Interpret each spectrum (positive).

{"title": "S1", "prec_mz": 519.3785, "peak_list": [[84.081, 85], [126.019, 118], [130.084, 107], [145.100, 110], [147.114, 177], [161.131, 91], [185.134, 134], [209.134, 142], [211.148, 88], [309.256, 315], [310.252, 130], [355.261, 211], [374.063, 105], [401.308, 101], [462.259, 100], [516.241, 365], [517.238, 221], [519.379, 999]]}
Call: Tentative composition C30H51N2O5+. It comes off at 4.5 min.

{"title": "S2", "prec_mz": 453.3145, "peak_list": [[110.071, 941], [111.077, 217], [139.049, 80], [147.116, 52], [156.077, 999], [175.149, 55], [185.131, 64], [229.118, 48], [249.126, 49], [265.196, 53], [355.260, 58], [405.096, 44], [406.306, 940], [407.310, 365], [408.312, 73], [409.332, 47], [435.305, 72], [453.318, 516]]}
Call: Tentative composition C24H42N3O5+. The selected precursor is its M+1 isotope peak. It comes off at 4.5 min.

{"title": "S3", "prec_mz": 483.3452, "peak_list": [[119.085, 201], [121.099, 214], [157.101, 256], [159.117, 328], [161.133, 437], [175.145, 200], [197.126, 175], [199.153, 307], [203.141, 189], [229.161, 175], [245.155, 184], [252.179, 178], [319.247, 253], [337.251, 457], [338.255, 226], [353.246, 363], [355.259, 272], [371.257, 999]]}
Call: Fragments with one fitting formula: 161.133 C12H17+, 159.117 C12H15+, 157.101 C12H13+, 119.085 C9H11+. It comes off at 4.5 min.

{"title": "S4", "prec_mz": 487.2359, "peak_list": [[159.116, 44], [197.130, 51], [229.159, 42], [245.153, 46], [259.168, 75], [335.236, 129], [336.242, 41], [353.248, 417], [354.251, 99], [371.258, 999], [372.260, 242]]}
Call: Likely formula C24H38O8S ([M+H]+, ion C24H39O8S+). It comes off at 4.5 min.

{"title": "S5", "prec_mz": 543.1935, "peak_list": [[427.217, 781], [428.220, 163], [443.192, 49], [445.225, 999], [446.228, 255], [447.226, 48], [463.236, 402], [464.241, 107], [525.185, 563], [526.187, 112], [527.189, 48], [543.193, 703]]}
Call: Tentative formulas, best first: C23H35N4O7S2+ 0.17. Losses from the precursor: SO3 to 463.236. It comes off at 4.6 min.

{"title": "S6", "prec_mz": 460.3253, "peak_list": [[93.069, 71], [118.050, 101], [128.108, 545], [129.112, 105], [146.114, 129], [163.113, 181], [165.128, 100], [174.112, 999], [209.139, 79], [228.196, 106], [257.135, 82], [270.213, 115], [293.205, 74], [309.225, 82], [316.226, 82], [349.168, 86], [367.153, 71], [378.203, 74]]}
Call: Fragments with one fitting formula: 174.112 C8H16NO3+, 118.050 C4H8NO3+. It comes off at 4.6 min.

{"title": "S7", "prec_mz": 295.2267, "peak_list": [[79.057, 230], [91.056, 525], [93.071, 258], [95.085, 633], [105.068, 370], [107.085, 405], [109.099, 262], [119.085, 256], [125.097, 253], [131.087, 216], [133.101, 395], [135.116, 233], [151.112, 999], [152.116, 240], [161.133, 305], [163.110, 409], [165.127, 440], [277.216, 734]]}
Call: The ion is C18H31O3+. It comes off at 4.7 min.

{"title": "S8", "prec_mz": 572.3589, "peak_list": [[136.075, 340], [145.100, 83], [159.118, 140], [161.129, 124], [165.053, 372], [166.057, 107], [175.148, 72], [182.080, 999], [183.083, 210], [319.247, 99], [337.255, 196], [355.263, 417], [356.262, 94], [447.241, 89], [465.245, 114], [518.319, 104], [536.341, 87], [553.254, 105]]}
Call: Likely formula C33H49NO7 ([M+H]+, ion C33H50NO7+). Likely class: Steroids and steroid derivatives. It comes off at 4.8 min.
Peak assignments: 136.075 = C8H10NO+ | 145.100 = C11H13+ | 175.148 = C13H19+ | 182.080 = C9H12NO3+ | 319.247 = C17H35O5+ | 355.263 = C24H35O2+

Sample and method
Species: Mus musculus
Instrument: impact
Study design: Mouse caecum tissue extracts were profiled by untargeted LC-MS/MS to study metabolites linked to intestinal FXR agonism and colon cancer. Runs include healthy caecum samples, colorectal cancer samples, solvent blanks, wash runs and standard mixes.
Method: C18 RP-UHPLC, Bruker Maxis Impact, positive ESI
Material: caecum tissue
Health: healthy
Extract: methanol-water (1:1)
Data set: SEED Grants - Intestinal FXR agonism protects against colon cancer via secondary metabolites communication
